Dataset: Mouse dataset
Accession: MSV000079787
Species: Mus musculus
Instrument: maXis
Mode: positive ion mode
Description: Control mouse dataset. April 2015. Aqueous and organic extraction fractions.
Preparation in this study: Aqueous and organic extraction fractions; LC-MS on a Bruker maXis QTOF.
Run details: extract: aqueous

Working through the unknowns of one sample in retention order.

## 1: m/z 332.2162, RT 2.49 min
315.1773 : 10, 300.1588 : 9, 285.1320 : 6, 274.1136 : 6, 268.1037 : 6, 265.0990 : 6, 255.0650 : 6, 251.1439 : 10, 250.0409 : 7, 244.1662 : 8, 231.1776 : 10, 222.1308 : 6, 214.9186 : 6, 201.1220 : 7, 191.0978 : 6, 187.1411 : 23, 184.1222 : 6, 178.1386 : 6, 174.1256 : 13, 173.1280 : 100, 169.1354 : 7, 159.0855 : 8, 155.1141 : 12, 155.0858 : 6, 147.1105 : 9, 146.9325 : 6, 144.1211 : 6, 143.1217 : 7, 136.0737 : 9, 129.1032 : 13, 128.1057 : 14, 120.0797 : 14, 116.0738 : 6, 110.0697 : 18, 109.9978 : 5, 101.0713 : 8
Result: Ion formula probably C15H30N3O5+. This scan alone may not settle the call. (p = 0.65).
Annotated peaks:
m/z 101.0713 C4H9N2O+
m/z 109.9978 C3N3O2+
m/z 110.0697 C5H8N3+
m/z 128.1057 C7H14NO+
m/z 173.1280 C8H17N2O2+
m/z 201.1220 C9H17N2O3+
Possible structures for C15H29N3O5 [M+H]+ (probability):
Thr-Val-Ile, CCC(C)C(NC(=O)C(NC(=O)C(N)C(C)O)C(C)C)C(=O)O: 10%
Thr-Val-Leu, CC(C)CC(NC(=O)C(NC(=O)C(N)C(C)O)C(C)C)C(=O)O: 9%
other: 81%

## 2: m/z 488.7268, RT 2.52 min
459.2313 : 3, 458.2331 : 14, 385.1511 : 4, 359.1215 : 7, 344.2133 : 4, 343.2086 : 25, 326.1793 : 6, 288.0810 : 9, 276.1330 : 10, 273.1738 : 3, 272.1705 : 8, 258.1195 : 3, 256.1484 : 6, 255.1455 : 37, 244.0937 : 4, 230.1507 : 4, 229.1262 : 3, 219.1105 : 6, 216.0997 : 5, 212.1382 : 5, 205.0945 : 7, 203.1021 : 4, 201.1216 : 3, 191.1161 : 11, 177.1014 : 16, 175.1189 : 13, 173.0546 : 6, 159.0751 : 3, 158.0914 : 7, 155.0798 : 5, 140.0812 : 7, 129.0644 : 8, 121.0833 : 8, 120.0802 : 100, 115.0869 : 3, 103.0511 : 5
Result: Low-mass fragments fit 173.0546 C6H9N2O4+, 158.0914 C6H12N3O2+, 129.0644 C5H9N2O2+. No confident formula. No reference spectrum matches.

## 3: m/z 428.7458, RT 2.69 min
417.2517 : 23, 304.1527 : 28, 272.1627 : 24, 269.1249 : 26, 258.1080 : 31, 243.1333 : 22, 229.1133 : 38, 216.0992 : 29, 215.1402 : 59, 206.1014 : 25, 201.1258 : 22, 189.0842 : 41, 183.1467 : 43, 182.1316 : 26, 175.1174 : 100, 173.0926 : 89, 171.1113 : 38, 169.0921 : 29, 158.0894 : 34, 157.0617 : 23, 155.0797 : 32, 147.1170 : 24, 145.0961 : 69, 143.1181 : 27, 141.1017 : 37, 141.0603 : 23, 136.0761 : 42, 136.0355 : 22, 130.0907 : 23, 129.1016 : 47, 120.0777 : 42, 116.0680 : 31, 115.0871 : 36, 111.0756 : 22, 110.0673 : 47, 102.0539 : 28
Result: Low-mass fragments fit 145.0961 C6H13N2O2+, 141.1017 C7H13N2O+, 102.0539 C4H8NO2+. No confident formula. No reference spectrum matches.

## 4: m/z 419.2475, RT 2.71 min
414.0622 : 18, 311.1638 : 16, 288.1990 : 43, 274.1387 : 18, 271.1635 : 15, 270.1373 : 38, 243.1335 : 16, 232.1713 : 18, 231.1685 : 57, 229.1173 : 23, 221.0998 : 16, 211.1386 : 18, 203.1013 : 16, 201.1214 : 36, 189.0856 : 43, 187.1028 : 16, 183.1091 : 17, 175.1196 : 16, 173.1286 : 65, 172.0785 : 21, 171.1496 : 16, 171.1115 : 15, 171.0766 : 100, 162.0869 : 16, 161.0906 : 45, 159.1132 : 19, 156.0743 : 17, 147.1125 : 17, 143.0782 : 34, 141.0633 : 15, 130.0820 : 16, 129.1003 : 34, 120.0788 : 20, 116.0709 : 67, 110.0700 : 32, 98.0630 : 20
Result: Low-mass fragments fit 161.0906 C6H13N2O3+, 110.0700 C5H8N3+. Possible markers: 110.0700 (histidine immonium). No confident formula. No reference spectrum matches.

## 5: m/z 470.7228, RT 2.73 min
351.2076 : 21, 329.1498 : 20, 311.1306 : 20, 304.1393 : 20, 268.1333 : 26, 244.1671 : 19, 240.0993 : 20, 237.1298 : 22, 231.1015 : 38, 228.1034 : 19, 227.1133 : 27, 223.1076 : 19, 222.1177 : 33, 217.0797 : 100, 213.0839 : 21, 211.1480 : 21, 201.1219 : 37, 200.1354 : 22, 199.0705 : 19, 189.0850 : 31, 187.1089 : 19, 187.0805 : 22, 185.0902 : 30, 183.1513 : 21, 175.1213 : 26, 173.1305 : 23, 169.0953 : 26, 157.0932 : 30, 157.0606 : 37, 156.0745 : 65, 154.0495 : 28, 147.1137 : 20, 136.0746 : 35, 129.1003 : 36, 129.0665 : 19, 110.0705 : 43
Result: Low-mass fragments fit 154.0495 C7H8NO3+, 110.0705 C5H8N3+. Possible markers: 110.0705 (histidine immonium). No confident formula. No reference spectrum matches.

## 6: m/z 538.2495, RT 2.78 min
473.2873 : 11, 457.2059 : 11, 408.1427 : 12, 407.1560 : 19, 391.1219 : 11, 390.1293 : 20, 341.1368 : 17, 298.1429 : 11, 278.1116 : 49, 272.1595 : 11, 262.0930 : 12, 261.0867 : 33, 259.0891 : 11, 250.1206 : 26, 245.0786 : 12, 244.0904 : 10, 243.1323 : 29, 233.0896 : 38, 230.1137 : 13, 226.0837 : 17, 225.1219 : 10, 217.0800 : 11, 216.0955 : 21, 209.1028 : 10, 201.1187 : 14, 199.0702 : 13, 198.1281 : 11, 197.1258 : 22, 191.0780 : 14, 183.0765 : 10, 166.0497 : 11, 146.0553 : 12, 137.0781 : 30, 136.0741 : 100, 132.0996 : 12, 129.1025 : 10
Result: Ion C24H36N5O9+, likely [M+H]+ of C24H35N5O9; structure open. This scan alone may not settle the call. (p = 0.91).
Annotated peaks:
m/z 136.0741 C8H10NO+
m/z 146.0553 C4H8N3O3+
m/z 166.0497 C8H8NO3+
m/z 183.0765 C8H11N2O3+
m/z 197.1258 C8H15N5O+•
m/z 199.0702 C8H11N2O4+
m/z 209.1028 C9H13N4O2+
m/z 216.0955 C8H14N3O4+
m/z 217.0800 C8H13N2O5+
m/z 225.1219 C11H17N2O3+
m/z 243.1323 C11H19N2O4+
m/z 244.0904 C9H14N3O5+
m/z 245.0786 C14H13O4+
m/z 250.1206 C17H16NO+
m/z 261.0867 C13H13N2O4+
m/z 272.1595 C12H22N3O4+
m/z 278.1116 C13H16N3O4+
m/z 298.1429 C18H20NO3+
m/z 341.1368 C20H21O5+
m/z 391.1219 C17H19N4O7+
m/z 457.2059 C23H29N4O6+ (CH7NO3 lost)

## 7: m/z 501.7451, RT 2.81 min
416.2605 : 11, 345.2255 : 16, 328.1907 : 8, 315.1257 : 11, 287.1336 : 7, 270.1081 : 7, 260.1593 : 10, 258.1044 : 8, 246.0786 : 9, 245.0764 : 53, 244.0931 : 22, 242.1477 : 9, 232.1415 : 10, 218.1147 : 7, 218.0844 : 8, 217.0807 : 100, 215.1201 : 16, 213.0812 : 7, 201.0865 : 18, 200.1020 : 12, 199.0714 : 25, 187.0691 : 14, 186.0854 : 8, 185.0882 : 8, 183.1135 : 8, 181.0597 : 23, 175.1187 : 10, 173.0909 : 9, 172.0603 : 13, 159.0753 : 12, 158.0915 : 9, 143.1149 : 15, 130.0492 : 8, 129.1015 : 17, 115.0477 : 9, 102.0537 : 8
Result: Low-mass fragments fit 173.0909 C7H13N2O3+, 159.0753 C6H11N2O3+, 130.0492 C5H8NO3+, 102.0537 C4H8NO2+. No confident formula. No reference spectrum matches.

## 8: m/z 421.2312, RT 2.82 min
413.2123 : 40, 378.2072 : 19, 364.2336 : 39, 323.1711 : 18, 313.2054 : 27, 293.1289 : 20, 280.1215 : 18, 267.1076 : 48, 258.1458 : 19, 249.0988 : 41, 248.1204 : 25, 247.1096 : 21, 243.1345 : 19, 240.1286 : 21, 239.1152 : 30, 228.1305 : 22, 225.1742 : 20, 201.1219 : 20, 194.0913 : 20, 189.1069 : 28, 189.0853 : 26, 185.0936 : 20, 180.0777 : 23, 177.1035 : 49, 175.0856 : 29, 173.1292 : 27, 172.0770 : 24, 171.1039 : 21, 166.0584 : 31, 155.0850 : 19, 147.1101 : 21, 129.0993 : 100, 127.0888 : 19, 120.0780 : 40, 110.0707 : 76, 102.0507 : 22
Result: Low-mass fragments fit 155.0850 C12H11+. No confident formula. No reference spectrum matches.

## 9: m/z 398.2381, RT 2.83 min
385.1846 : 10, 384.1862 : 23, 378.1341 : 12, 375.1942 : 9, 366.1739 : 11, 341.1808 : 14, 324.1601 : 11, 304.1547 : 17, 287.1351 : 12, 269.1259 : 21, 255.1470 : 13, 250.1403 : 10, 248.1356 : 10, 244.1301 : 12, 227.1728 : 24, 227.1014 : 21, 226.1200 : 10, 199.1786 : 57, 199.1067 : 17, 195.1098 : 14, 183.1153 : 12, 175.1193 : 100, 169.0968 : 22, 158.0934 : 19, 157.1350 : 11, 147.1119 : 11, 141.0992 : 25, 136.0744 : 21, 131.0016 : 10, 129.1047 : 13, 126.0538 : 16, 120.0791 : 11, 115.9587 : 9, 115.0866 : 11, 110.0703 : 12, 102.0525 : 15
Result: Low-mass fragments fit 147.1119 C6H15N2O2+, 115.0866 C5H11N2O+, 110.0703 C5H8N3+. No confident formula. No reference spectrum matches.

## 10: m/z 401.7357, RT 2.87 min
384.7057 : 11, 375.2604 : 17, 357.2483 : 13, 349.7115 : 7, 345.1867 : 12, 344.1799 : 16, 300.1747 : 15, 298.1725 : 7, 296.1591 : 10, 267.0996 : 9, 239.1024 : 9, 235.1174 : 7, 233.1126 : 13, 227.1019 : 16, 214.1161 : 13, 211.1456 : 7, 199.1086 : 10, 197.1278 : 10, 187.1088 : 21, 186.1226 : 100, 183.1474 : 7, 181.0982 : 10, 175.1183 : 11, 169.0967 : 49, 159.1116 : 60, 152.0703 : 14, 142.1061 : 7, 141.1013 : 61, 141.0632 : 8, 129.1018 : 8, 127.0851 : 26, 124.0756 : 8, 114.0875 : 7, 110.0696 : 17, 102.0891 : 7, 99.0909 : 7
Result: Low-mass fragments fit 152.0703 C8H10NO2+, 124.0756 C7H10NO+, 99.0909 C5H11N2+. No confident formula. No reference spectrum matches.

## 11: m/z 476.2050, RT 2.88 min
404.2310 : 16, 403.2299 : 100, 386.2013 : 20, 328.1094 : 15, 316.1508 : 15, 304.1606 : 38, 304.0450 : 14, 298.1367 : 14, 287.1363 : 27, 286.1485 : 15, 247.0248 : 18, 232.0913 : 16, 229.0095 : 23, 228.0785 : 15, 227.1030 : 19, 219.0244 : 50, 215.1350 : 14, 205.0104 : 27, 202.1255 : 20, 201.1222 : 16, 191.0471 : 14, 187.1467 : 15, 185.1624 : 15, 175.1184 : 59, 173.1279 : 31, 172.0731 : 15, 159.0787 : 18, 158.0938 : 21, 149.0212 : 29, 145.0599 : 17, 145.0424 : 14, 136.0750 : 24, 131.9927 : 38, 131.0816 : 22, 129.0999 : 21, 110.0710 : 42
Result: Low-mass fragments fit 145.0599 C5H9N2O3+. Tentative formulas, best first: C20H34N3O8S+ (96% of fragment height). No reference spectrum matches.

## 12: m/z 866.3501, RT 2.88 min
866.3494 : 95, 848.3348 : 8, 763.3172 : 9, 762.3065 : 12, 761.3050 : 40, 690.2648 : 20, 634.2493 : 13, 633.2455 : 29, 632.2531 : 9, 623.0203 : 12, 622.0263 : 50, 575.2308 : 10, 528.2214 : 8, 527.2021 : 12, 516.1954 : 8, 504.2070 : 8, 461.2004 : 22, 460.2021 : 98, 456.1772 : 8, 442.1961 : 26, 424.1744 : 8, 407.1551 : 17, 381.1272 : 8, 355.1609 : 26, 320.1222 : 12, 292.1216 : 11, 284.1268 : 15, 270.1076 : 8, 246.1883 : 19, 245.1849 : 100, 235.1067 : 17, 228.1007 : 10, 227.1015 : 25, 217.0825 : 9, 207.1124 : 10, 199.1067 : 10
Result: Ion formula probably C36H52N9O16+. (p = 0.65).
Annotated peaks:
m/z 199.1067 C9H15N2O3+
m/z 207.1124 C11H15N2O2+
m/z 217.0825 C9H9N6O+
m/z 228.1007 C14H14NO2+
m/z 235.1067 C12H15N2O3+
m/z 245.1849 C12H25N2O3+
m/z 284.1268 C17H18NO3+
m/z 761.3050 C33H45N8O13+
m/z 848.3348 C36H50N9O15+ (H2O lost)
m/z 866.3494 precursor

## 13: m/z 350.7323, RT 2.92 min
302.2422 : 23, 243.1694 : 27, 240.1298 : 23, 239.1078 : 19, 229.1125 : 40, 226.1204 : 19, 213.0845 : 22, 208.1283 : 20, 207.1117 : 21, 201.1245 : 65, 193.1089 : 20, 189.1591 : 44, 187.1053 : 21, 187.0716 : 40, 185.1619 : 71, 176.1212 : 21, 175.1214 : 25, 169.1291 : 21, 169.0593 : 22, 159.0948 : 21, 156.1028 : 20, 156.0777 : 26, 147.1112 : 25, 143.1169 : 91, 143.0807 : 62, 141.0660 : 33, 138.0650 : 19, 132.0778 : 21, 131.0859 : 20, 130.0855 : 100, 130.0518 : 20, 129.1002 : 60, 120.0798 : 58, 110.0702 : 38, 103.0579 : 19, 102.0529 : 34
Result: Low-mass fragments fit 147.1112 C6H15N2O2+, 143.0807 C6H11N2O2+, 138.0650 C6H8N3O+, 110.0702 C5H8N3+. Possible markers: 110.0702 (histidine immonium). No confident formula. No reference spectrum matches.

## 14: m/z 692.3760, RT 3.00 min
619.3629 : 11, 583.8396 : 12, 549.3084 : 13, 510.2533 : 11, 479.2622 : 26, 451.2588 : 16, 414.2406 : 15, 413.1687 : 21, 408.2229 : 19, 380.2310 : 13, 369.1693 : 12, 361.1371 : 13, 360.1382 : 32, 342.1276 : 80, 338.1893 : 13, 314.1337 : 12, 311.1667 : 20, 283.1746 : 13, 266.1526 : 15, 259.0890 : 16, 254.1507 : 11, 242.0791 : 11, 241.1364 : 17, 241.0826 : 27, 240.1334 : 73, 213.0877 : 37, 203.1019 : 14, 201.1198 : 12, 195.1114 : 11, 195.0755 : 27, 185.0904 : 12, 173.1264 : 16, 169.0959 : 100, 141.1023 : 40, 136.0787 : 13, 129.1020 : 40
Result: Low-mass fragments fit 141.1023 C7H13N2O+. No confident formula. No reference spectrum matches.

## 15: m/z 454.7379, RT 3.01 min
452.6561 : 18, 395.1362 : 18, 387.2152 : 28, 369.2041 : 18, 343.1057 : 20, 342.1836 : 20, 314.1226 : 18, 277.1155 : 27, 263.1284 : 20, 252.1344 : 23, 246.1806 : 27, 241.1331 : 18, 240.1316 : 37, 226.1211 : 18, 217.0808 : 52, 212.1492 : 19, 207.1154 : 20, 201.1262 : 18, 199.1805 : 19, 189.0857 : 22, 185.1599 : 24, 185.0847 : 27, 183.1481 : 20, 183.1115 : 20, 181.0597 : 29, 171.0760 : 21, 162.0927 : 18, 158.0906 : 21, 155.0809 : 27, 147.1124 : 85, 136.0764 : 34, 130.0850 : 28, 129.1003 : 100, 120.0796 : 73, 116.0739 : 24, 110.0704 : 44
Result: Low-mass fragments fit 158.0906 C6H12N3O2+, 110.0704 C5H8N3+. Possible markers: 110.0704 (histidine immonium). No confident formula. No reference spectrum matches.

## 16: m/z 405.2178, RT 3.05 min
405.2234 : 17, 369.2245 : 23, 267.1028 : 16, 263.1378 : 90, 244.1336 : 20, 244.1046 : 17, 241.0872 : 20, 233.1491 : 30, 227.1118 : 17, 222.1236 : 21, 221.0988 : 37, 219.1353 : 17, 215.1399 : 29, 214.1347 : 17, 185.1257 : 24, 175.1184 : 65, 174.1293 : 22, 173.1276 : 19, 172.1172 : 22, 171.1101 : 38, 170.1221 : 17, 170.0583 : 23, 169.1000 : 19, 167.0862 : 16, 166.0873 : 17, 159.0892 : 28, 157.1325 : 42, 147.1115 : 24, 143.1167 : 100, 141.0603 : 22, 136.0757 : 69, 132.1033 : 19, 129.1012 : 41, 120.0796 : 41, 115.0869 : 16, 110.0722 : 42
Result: Low-mass fragments fit 169.1000 C13H13+, 147.1115 C6H15N2O2+, 136.0757 C8H10NO+. Possible markers: 136.0757 (tyrosine immonium). No confident formula. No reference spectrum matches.
